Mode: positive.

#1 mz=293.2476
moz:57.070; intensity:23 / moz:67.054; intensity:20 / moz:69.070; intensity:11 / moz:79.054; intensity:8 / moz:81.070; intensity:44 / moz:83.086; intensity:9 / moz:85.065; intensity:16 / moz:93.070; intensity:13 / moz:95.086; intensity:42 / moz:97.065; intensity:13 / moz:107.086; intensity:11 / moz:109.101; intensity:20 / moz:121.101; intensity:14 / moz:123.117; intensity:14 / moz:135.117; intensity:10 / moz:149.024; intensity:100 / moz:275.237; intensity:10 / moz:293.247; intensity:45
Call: Composition C19H33O2+; not identified further. RT = 6.6 min.
Fragment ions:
57.070: C4H9+
67.054: C5H7+
69.070: C5H9+
79.054: C6H7+
81.070: C6H9+
83.086: C6H11+
85.065: C5H9O+
93.070: C7H9+
95.086: C7H11+
97.065: C6H9O+
107.086: C8H11+
109.101: C8H13+
123.117: C9H15+
135.117: C10H15+
275.237: C19H31O+ (loss of H2O)
293.247: C19H33O2+ precursor

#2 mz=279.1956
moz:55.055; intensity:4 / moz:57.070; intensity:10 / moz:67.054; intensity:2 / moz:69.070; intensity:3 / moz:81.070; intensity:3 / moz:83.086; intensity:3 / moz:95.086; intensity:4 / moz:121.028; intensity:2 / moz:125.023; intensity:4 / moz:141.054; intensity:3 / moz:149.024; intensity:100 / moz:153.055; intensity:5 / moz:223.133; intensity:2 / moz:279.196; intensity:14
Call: Composition C17H27O3+; not identified further. RT = 6.7 min

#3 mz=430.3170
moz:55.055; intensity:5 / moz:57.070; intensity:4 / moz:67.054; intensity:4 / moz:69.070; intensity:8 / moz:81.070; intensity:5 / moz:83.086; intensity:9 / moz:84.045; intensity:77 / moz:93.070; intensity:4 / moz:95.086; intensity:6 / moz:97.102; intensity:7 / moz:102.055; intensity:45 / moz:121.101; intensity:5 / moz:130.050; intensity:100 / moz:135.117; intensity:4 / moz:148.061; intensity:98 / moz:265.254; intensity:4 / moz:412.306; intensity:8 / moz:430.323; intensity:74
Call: Low-mass fragments fit 130.050 C5H8NO3+, 102.055 C4H8NO2+, 97.102 C7H13+, 95.086 C7H11+, 84.045 C4H6NO+, 83.086 C6H11+, 81.070 C6H9+, 69.070 C5H9+. Often a marker: 84.045 (glutamate or glutamine fragment); isomers are possible. RT = 6.9 min

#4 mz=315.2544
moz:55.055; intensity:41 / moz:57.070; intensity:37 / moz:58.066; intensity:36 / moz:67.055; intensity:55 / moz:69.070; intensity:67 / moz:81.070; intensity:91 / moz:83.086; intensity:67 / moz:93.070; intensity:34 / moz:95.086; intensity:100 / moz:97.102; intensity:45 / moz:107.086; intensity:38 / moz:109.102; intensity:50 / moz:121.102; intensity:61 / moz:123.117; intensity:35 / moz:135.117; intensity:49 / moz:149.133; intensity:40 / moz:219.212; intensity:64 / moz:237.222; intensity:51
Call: [M+H]+ of C18H34O4; probably Octadecanedioic acid, O=C(O)CCCCCCCCCCCCCCCCC(=O)O or a near isomer. RT = 6.9 min.
Ranked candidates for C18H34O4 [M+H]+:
29% Octadecanedioic acid, O=C(O)CCCCCCCCCCCCCCCCC(=O)O
71% none of these
Fragment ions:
55.055: C4H7+
57.070: C4H9+
67.055: C5H7+
69.070: C5H9+
81.070: C6H9+
83.086: C6H11+
93.070: C7H9+
95.086: C7H11+
97.102: C7H13+
107.086: C8H11+
109.102: C8H13+
123.117: C9H15+
135.117: C10H15+
149.133: C11H17+
219.212: C16H27+ (loss of C2H8O4)
237.222: C16H29O+ (loss of C2H6O3)

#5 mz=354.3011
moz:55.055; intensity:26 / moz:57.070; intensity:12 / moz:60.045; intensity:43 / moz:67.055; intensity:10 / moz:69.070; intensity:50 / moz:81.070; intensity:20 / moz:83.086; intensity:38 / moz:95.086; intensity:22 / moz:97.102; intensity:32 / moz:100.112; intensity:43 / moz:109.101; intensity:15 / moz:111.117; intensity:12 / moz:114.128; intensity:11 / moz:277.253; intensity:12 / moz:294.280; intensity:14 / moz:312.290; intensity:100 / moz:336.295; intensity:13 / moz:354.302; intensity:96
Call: Ion C21H40NO3+, likely [M+H]+ of C21H39NO3; structure open. RT = 7.3 min.
Fragment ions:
55.055: C4H7+
57.070: C4H9+
60.045: C2H6NO+
67.055: C5H7+
69.070: C5H9+
81.070: C6H9+
83.086: C6H11+
95.086: C7H11+
97.102: C7H13+
100.112: C6H14N+
109.101: C8H13+
111.117: C8H15+
114.128: C7H16N+
277.253: C19H33O+ (loss of C2H7NO2)
294.280: C19H36NO+ (loss of C2H4O2)
312.290: C19H38NO2+ (loss of C2H2O)
354.302: C21H40NO3+ precursor

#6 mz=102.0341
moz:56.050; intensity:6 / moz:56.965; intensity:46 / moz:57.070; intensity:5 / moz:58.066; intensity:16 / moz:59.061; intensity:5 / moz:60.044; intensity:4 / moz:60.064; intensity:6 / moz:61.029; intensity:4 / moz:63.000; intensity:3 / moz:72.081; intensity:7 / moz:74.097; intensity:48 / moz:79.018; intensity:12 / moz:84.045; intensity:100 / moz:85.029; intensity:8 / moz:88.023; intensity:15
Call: Unknown. RT = 7.8 min

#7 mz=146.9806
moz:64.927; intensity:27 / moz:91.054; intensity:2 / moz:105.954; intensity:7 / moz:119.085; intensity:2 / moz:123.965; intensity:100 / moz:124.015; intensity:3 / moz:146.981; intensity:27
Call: Likely magnesium adduct ion: MgC2H4N2O2Cl+. RT = 8.3 min

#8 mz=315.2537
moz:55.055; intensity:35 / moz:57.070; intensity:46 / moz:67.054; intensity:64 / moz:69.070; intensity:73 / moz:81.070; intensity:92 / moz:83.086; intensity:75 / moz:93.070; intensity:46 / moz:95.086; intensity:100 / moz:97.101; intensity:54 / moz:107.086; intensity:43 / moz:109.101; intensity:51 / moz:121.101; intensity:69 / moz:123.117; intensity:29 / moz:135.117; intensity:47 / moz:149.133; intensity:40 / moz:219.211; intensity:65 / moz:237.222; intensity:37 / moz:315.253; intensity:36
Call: [M+H]+ of C18H34O4; probably Octadecanedioic acid, O=C(O)CCCCCCCCCCCCCCCCC(=O)O or a near isomer. RT = 8.3 min.
Ranked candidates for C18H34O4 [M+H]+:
29% Octadecanedioic acid, O=C(O)CCCCCCCCCCCCCCCCC(=O)O
71% none of these
Fragment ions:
55.055: C4H7+
57.070: C4H9+
67.054: C5H7+
69.070: C5H9+
81.070: C6H9+
83.086: C6H11+
93.070: C7H9+
95.086: C7H11+
97.101: C7H13+
107.086: C8H11+
109.101: C8H13+
123.117: C9H15+
135.117: C10H15+
149.133: C11H17+
219.211: C16H27+ (loss of C2H8O4)
237.222: C16H29O+ (loss of C2H6O3)
315.253: C18H35O4+ precursor

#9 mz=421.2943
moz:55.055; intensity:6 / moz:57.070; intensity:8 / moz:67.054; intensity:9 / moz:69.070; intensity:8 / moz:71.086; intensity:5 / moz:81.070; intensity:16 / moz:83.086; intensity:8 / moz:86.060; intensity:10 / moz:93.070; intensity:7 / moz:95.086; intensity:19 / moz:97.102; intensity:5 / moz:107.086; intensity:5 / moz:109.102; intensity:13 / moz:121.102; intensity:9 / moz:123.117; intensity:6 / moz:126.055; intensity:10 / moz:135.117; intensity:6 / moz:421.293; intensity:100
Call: Low-mass fragments fit 135.117 C10H15+, 126.055 C6H8NO2+, 123.117 C9H15+, 109.102 C8H13+, 107.086 C8H11+, 97.102 C7H13+, 95.086 C7H11+, 93.070 C7H9+, 86.060 C4H8NO+, 83.086 C6H11+, 81.070 C6H9+, 71.086 C5H11+, 69.070 C5H9+, 67.054 C5H7+, 57.070 C4H9+, 55.055 C4H7+. RT = 8.4 min

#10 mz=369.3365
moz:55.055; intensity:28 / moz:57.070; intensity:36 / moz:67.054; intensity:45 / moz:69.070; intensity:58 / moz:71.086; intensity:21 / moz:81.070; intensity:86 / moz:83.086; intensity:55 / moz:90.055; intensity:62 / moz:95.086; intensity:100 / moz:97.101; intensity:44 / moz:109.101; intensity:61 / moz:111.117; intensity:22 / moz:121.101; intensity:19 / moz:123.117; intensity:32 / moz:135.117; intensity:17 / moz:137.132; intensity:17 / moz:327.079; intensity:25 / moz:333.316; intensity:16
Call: Ion C23H45O3+, likely [M+H]+ of C23H44O3; structure open. RT = 8.6 min.
Fragment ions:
55.055: C4H7+
57.070: C4H9+
67.054: C5H7+
69.070: C5H9+
71.086: C5H11+
81.070: C6H9+
83.086: C6H11+
95.086: C7H11+
97.101: C7H13+
109.101: C8H13+
111.117: C8H15+
123.117: C9H15+
135.117: C10H15+
137.132: C10H17+
333.316: C23H41O+ (loss of 2 H2O)

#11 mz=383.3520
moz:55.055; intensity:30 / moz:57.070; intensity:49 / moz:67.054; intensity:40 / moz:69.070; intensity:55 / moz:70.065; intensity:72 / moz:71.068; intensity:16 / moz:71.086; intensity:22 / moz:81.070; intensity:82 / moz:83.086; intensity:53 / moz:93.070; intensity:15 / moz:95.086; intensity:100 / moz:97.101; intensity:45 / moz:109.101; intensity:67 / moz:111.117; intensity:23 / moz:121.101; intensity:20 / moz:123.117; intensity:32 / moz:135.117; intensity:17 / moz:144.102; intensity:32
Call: Low-mass fragments fit 144.102 C7H14NO2+, 135.117 C10H15+, 123.117 C9H15+, 111.117 C8H15+, 109.101 C8H13+, 97.101 C7H13+, 95.086 C7H11+, 93.070 C7H9+, 83.086 C6H11+, 81.070 C6H9+, 71.086 C5H11+, 70.065 C4H8N+, 69.070 C5H9+, 67.054 C5H7+, 57.070 C4H9+, 55.055 C4H7+. Often a marker: 70.065 (proline immonium); isomers are possible. RT = 9.0 min

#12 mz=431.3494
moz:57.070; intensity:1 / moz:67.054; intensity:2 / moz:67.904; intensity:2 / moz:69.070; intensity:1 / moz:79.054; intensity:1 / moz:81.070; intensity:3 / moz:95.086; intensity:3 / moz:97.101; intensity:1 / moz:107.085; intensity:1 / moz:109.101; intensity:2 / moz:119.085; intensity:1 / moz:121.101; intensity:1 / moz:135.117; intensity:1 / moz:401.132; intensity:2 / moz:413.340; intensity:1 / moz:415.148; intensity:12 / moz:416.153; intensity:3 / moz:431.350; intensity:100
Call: Composition C26H48NaO3+; not identified further. This ion alone may not settle the call. RT = 9.2 min

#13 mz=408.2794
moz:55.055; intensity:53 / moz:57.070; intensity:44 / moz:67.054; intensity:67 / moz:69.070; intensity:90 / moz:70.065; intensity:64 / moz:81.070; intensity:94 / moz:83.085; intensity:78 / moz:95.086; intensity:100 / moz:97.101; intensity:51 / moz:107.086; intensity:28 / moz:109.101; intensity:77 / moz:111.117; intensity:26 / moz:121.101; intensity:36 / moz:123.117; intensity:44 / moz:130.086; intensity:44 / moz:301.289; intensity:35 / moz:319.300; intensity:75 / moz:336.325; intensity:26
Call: Low-mass fragments fit 130.086 C6H12NO2+, 123.117 C9H15+, 111.117 C8H15+, 109.101 C8H13+, 107.086 C8H11+, 97.101 C7H13+, 95.086 C7H11+, 83.085 C6H11+, 81.070 C6H9+, 70.065 C4H8N+, 69.070 C5H9+, 67.054 C5H7+, 57.070 C4H9+, 55.055 C4H7+. Often a marker: 70.065 (proline immonium); isomers are possible. RT = 9.2 min

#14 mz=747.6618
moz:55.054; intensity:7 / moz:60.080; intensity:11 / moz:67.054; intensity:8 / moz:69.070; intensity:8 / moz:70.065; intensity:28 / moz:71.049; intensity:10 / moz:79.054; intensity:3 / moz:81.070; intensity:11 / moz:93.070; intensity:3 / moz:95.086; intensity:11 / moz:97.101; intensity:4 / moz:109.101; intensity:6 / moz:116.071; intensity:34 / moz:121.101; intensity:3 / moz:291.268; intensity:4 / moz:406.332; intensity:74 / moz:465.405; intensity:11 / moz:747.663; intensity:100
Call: Candidate ion formulas, none certain: C46H87N2O5+, score 0.39. Low-mass fragments fit 116.071 C5H10NO2+, 109.101 C8H13+, 97.101 C7H13+, 95.086 C7H11+, 81.070 C6H9+, 71.049 C4H7O+, 70.065 C4H8N+, 69.070 C5H9+, 67.054 C5H7+, 60.080 C3H10N+, 55.054 C4H7+. Often a marker: 70.065 (proline immonium); isomers are possible. RT = 9.3 min

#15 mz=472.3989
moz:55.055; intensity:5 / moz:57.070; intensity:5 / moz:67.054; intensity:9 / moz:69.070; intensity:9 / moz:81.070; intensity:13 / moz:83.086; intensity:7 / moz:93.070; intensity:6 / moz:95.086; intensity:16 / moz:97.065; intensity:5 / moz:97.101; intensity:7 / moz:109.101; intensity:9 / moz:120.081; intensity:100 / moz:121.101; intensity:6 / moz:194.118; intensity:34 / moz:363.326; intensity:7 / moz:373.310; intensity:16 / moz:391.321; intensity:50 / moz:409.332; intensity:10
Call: Tentative composition C27H54NO5+. RT = 9.6 min.
Fragment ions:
55.055: C4H7+
57.070: C4H9+
67.054: C5H7+
69.070: C5H9+
81.070: C6H9+
83.086: C6H11+
93.070: C7H9+
95.086: C7H11+
97.065: C6H9O+
97.101: C7H13+
109.101: C8H13+
120.081: C8H10N+
194.118: C11H16NO2+
363.326: C24H43O2+
373.310: C25H41O2+ (loss of C2H13NO3)
391.321: C25H43O3+ (loss of C2H11NO2)
409.332: C25H45O4+ (loss of C2H9NO)

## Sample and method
Species: Labrenzia alba
MS platform: Q Exactive Plus
Preparation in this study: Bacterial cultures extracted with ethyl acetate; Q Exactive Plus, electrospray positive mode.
Method: Q Exactive Plus, positive ESI
Material: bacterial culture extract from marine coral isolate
Extract: ethyl acetate
Title: 18 Bacterial Strains 03092020
